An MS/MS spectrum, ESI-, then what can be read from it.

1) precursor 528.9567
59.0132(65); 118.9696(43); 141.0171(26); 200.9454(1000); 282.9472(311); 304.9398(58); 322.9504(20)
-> Likely inorganic or metal-containing ion. (p = 0.80). It comes off at 18.3 min.

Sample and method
Source: Mus musculus
Acquired on: Thermo Exactive Plus Orbitrap
Preparation in this study: BMDMs stimulated 9 h, harvested in cold saline; three-phase chloroform/methanol/water extraction, aqueous phase dried; HILIC amide column, Q Exactive Orbitrap, positive and negative mode, data-dependent MS2.
Time: 9 h
Genotype: wild type
Method: HILIC, negative mode
Treatment: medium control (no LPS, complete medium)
Material: bone marrow-derived macrophages
Title: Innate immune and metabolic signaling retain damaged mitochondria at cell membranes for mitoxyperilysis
